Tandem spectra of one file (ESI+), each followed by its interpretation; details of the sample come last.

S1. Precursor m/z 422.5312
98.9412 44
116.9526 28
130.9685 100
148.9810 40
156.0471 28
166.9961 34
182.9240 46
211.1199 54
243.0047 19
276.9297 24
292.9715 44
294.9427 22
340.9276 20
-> Reads as inorganic or metal-containing ion. Retention time: 140 s.

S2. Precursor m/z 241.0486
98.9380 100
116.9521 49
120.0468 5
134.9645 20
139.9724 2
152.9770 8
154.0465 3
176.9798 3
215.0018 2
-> Reads as inorganic or metal-containing ion. Retention time: 177 s.

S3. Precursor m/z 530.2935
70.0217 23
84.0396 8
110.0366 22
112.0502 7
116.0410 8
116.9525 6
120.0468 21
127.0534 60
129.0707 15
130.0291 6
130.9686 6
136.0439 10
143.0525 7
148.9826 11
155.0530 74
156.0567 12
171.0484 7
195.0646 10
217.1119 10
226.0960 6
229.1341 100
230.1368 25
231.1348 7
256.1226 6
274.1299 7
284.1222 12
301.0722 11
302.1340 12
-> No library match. No confident formula. Small ions: 129.0707 C10H9+, 127.0534 C10H7+, 112.0502 C4H6N3O+. Retention time: 187 s.

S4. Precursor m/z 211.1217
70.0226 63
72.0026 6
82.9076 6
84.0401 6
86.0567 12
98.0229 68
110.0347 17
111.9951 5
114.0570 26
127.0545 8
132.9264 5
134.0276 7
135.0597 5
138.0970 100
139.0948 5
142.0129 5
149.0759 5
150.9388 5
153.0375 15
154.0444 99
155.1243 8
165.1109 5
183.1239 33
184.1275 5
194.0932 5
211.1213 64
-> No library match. No confident formula. Small ions: 127.0545 C10H7+. Retention time: 195 s.

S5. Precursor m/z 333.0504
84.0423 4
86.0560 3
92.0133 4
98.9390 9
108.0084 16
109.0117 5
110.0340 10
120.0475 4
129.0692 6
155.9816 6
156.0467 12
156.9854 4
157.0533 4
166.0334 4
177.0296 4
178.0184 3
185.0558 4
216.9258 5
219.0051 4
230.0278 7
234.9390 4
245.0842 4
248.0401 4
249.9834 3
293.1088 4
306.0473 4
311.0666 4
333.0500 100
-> Reads as inorganic or metal-containing ion. A better scan would help confirm this. Retention time: 198 s.

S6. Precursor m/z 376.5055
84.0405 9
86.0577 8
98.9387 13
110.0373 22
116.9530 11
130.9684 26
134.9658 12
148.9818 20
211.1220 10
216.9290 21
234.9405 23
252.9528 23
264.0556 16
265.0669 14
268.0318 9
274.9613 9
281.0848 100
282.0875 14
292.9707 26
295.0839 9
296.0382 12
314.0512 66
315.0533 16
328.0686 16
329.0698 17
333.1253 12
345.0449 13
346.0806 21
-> Reads as inorganic or metal-containing ion. A better scan would help confirm this. Retention time: 216 s.

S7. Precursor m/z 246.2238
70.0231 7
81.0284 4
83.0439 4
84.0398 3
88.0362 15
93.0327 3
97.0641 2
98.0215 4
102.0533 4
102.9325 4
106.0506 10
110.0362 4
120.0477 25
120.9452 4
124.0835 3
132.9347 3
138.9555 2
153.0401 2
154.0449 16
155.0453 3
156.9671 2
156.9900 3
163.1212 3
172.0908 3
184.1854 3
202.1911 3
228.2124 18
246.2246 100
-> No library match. No confident formula. Precursor loses H2O to 228.2124. Retention time: 224 s.

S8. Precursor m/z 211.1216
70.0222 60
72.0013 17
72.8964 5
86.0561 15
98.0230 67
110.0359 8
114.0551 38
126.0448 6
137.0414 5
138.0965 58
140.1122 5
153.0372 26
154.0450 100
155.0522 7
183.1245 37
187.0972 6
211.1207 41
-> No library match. No confident formula. Retention time: 231 s.

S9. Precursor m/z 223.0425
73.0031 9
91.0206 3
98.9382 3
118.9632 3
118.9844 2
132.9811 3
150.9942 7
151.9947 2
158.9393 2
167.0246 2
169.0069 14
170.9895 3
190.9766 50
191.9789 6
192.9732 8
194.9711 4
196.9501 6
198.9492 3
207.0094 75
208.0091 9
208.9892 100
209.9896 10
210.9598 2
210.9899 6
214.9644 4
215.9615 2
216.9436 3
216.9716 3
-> Reads as inorganic or metal-containing ion. A better scan would help confirm this. Retention time: 238 s.

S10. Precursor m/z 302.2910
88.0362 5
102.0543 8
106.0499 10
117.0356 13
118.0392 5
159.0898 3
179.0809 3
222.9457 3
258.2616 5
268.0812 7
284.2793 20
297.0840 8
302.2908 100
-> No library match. No confident formula. Precursor loses H2O to 284.2793. Small ions: 102.0543 C4H8NO2+. Retention time: 287 s.

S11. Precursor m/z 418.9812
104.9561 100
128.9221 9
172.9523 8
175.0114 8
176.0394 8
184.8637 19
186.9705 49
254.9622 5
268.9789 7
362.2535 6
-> Reads as inorganic or metal-containing ion. Retention time: 377 s.

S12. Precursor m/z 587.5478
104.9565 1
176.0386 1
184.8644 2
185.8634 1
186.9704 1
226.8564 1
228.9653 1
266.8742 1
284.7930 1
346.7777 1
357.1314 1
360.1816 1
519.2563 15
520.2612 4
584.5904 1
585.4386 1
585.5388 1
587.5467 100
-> Reads as inorganic or metal-containing ion. A better scan would help confirm this. Retention time: 420 s.

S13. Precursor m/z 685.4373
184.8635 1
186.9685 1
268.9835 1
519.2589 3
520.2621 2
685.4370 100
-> Best ion formula, uncertain: C42H63NaO4P+. This ion alone may not settle the call. Retention time: 433 s.

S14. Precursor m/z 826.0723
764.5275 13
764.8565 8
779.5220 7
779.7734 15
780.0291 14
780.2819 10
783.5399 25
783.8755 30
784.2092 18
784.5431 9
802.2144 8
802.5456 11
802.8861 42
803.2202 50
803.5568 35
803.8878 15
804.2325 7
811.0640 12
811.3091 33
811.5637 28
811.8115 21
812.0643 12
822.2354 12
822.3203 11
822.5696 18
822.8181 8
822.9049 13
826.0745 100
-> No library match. No confident formula. Precursor loses C2H6O to 780.0291. Retention time: 468 s.

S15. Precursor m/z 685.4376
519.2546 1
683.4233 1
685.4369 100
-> Composition C42H63NaO4P+; not identified further. This ion alone may not settle the call. Retention time: 490 s.

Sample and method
MS platform: impact HD
Study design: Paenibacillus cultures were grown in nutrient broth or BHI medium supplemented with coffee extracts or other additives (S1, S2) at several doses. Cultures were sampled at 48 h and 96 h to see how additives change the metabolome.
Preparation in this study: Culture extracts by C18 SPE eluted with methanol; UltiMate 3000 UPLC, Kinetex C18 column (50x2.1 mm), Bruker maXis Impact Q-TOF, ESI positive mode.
Sample metadata: run type: pooled QC
Title: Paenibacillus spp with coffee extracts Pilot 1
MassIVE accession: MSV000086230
